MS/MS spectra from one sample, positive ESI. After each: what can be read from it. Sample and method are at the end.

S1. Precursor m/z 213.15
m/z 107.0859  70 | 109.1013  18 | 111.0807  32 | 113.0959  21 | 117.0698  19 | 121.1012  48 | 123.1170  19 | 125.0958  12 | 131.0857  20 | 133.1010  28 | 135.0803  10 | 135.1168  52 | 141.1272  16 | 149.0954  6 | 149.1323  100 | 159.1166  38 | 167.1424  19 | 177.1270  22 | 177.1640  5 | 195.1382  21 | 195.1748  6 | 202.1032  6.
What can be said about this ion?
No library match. No confident formula. Low-mass fragments fit 159.1166 C12H15+, 149.1323 C11H17+, 141.1272 C9H17O+, 135.1168 C10H15+, 123.1170 C9H15+, 113.0959 C7H13O+, 111.0807 C7H11O+, 109.1013 C8H13+, 107.0859 C8H11+. tR 3.8 min.

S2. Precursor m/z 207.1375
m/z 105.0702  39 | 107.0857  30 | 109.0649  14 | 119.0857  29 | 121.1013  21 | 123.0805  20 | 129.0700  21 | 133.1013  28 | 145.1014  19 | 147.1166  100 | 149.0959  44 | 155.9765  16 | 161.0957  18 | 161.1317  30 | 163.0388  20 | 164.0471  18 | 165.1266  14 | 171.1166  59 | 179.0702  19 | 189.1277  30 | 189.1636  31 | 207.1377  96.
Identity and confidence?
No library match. No confident formula. Low-mass fragments fit 149.0959 C10H13O+, 147.1166 C11H15+, 145.1014 C11H13+, 133.1013 C10H13+, 123.0805 C8H11O+, 119.0857 C9H11+, 109.0649 C7H9O+, 107.0857 C8H11+, 105.0702 C8H9+. tR 4.1 min.

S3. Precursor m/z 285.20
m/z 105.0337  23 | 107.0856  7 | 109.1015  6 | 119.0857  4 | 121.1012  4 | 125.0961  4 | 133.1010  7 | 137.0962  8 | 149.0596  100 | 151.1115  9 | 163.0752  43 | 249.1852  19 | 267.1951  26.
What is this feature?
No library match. No confident formula. Low-mass fragments fit 151.1115 C10H15O+, 137.0962 C9H13O+, 109.1015 C8H13+, 107.0856 C8H11+. tR 4.4 min.

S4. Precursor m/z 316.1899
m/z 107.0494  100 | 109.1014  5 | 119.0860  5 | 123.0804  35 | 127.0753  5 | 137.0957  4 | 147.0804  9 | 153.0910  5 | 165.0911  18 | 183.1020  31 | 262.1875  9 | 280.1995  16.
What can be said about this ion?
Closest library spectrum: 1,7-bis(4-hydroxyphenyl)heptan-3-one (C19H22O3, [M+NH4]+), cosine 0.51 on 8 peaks; too weak to name it. No confident formula. Low-mass fragments fit 123.0804 C8H11O+, 119.0860 C9H11+, 109.1014 C8H13+, 107.0494 C7H7O+. tR 4.2 min.

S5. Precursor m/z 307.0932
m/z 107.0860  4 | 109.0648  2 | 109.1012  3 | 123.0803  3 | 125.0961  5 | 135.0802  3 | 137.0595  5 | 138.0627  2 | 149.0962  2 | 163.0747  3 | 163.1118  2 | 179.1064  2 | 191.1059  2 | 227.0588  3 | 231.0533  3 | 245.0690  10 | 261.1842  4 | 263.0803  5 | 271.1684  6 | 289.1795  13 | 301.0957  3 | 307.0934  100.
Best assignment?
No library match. No confident formula. Low-mass fragments fit 163.1118 C11H15O+, 149.0962 C10H13O+, 135.0802 C9H11O+, 125.0961 C8H13O+, 123.0803 C8H11O+, 109.1012 C8H13+, 109.0648 C7H9O+, 107.0860 C8H11+. tR 4.5 min.

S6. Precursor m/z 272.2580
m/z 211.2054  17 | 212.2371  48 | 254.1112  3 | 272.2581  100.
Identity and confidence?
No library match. No confident formula. tR 4.3 min.

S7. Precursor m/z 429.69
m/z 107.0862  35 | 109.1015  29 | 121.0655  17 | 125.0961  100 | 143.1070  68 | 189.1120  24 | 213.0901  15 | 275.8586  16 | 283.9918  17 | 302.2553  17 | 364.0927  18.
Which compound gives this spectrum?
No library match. No confident formula. Low-mass fragments fit 143.1070 C8H15O2+, 125.0961 C8H13O+, 109.1015 C8H13+, 107.0862 C8H11+. tR 4.4 min.

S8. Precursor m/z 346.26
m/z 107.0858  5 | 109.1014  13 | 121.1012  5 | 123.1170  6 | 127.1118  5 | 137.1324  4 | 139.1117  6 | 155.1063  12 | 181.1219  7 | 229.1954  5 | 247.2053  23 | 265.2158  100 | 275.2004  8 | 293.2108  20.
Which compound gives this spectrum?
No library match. No confident formula. Low-mass fragments fit 139.1117 C9H15O+, 123.1170 C9H15+, 109.1014 C8H13+, 107.0858 C8H11+. tR 4.5 min.

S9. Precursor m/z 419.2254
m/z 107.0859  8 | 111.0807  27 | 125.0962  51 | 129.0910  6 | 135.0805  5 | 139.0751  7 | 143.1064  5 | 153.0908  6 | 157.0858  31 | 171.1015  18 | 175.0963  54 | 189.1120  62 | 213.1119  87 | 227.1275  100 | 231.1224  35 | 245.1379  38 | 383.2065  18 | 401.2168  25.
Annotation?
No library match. No confident formula. Low-mass fragments fit 171.1015 C9H15O3+, 157.0858 C8H13O3+, 135.0805 C9H11O+, 129.0910 C7H13O2+, 125.0962 C8H13O+, 111.0807 C7H11O+, 107.0859 C8H11+. tR 3.8 min.

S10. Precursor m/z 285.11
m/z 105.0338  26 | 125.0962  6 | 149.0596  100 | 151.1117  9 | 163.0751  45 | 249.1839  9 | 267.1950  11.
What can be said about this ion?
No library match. No confident formula. Low-mass fragments fit 151.1117 C10H15O+, 125.0962 C8H13O+. tR 4.5 min.

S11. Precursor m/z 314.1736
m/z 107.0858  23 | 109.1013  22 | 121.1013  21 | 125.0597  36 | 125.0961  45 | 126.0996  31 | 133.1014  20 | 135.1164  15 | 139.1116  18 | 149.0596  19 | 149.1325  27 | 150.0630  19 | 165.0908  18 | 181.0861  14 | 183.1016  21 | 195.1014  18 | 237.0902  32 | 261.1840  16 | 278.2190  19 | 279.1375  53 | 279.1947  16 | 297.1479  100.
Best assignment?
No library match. No confident formula. Low-mass fragments fit 149.1325 C11H17+, 139.1116 C9H15O+, 135.1164 C10H15+, 133.1014 C10H13+, 125.0961 C8H13O+, 125.0597 C7H9O2+, 109.1013 C8H13+, 107.0858 C8H11+. tR 4.3 min.

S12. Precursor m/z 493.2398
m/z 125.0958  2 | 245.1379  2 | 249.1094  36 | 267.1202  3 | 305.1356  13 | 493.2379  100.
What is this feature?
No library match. No confident formula. Low-mass fragments fit 125.0958 C8H13O+. tR 4.3 min.

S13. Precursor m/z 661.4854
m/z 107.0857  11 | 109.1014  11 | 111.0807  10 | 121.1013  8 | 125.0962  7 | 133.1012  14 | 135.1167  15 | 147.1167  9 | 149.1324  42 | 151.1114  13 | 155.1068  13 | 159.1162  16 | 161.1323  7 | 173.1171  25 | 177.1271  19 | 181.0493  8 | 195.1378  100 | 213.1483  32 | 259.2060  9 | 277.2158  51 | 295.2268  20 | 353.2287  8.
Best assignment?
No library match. No confident formula. Low-mass fragments fit 173.1171 C9H17O3+, 161.1323 C12H17+, 159.1162 C12H15+, 155.1068 C9H15O2+, 149.1324 C11H17+, 147.1167 C11H15+, 135.1167 C10H15+, 133.1012 C10H13+, 125.0962 C8H13O+, 111.0807 C7H11O+, 109.1014 C8H13+, 107.0857 C8H11+. tR 3.8 min.

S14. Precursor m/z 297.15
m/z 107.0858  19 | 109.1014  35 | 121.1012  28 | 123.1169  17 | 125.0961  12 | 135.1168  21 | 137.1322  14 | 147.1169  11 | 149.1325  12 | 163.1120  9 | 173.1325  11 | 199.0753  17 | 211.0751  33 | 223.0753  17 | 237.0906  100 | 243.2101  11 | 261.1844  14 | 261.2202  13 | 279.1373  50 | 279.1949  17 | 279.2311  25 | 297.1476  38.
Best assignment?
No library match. No confident formula. Low-mass fragments fit 173.1325 C13H17+, 163.1120 C11H15O+, 149.1325 C11H17+, 147.1169 C11H15+, 137.1322 C10H17+, 135.1168 C10H15+, 125.0961 C8H13O+, 123.1169 C9H15+, 109.1014 C8H13+, 107.0858 C8H11+. tR 4.3 min.

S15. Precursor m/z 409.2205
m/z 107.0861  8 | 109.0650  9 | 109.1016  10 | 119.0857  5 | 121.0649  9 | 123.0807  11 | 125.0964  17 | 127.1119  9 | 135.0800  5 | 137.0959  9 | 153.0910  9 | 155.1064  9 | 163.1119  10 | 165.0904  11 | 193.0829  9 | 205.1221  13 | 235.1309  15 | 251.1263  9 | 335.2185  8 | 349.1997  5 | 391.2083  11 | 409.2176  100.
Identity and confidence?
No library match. No confident formula. Low-mass fragments fit 163.1119 C11H15O+, 155.1064 C9H15O2+, 137.0959 C9H13O+, 127.1119 C8H15O+, 125.0964 C8H13O+, 123.0807 C8H11O+, 121.0649 C8H9O+, 119.0857 C9H11+, 109.1016 C8H13+, 109.0650 C7H9O+, 107.0861 C8H11+. tR 3.8 min.

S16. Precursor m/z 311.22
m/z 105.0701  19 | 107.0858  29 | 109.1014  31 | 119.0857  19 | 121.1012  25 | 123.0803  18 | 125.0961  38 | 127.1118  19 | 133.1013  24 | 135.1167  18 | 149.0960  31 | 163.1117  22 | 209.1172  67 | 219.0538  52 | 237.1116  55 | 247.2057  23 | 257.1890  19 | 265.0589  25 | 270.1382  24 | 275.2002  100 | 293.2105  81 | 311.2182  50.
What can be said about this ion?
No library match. No confident formula. Low-mass fragments fit 163.1117 C11H15O+, 149.0960 C10H13O+, 135.1167 C10H15+, 133.1013 C10H13+, 127.1118 C8H15O+, 125.0961 C8H13O+, 123.0803 C8H11O+, 119.0857 C9H11+, 109.1014 C8H13+, 107.0858 C8H11+, 105.0701 C8H9+. tR 4.3 min.

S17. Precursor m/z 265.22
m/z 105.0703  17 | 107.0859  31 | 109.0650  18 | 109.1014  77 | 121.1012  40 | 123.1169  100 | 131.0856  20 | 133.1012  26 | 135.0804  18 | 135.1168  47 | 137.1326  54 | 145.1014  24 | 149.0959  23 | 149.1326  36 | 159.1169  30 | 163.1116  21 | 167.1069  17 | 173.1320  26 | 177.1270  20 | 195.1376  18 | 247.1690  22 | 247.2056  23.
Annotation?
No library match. No confident formula. tR 4.5 min.

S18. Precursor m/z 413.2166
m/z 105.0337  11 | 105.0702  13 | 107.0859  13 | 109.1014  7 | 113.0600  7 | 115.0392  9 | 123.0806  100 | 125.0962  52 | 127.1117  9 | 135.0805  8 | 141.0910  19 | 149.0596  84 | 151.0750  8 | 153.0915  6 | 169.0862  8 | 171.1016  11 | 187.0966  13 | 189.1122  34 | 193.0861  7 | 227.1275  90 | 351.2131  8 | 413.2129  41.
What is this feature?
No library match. No confident formula. Low-mass fragments fit 171.1016 C9H15O3+, 169.0862 C9H13O3+, 153.0915 C9H13O2+, 141.0910 C8H13O2+, 135.0805 C9H11O+, 127.1117 C8H15O+, 125.0962 C8H13O+, 123.0806 C8H11O+, 115.0392 C5H7O3+, 113.0600 C6H9O2+, 109.1014 C8H13+, 107.0859 C8H11+, 105.0702 C8H9+. tR 3.8 min.

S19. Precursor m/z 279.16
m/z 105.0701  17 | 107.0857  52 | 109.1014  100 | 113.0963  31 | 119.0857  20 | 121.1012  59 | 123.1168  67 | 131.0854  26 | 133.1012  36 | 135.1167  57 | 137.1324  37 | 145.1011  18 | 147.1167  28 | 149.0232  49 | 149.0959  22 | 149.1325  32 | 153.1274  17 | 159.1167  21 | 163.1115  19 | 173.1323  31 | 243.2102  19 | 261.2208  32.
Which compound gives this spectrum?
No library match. No confident formula. Low-mass fragments fit 173.1323 C13H17+, 163.1115 C11H15O+, 159.1167 C12H15+, 153.1274 C10H17O+, 149.1325 C11H17+, 149.0959 C10H13O+, 147.1167 C11H15+, 145.1011 C11H13+, 137.1324 C10H17+, 135.1167 C10H15+, 133.1012 C10H13+, 131.0854 C10H11+, 123.1168 C9H15+, 119.0857 C9H11+, 113.0963 C7H13O+, 109.1014 C8H13+, 107.0857 C8H11+, 105.0701 C8H9+. tR 4.4 min.

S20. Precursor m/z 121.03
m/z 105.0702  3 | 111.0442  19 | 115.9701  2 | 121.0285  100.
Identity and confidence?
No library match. No confident formula. tR 4.1 min.

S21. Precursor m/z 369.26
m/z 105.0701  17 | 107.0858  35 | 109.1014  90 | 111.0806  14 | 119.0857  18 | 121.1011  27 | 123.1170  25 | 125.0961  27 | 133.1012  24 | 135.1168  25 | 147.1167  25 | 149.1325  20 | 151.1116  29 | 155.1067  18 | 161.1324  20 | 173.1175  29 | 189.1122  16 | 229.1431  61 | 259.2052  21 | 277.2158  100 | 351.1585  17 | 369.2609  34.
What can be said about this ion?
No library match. No confident formula. Low-mass fragments fit 173.1175 C9H17O3+, 161.1324 C12H17+, 155.1067 C9H15O2+, 151.1116 C10H15O+, 149.1325 C11H17+, 147.1167 C11H15+, 135.1168 C10H15+, 133.1012 C10H13+, 125.0961 C8H13O+, 123.1170 C9H15+, 119.0857 C9H11+, 111.0806 C7H11O+, 109.1014 C8H13+, 107.0858 C8H11+, 105.0701 C8H9+. tR 4.5 min.

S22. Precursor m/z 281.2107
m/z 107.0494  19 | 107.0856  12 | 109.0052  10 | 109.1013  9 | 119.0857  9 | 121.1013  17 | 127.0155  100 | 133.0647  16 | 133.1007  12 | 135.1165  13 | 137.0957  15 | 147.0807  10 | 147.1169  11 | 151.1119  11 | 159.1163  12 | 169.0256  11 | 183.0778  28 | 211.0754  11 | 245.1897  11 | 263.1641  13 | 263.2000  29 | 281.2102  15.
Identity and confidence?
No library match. No confident formula. Low-mass fragments fit 151.1119 C10H15O+, 147.1169 C11H15+, 135.1165 C10H15+, 133.1007 C10H13+, 119.0857 C9H11+, 109.1013 C8H13+, 107.0856 C8H11+, 107.0494 C7H7O+. tR 4.2 min.

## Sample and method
Listed for the study as a whole: Homo sapiens, Felis catus
Acquired on: qExactive
Study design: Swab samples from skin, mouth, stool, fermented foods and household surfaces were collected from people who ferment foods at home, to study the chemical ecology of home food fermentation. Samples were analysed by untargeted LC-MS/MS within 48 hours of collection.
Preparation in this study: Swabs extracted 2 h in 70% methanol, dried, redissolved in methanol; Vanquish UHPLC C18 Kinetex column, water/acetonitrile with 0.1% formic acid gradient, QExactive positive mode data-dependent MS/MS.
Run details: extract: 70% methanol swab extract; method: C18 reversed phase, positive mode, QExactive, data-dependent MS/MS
Title: Fermentation Festival Samples GNPS
Keywords: Fermentation
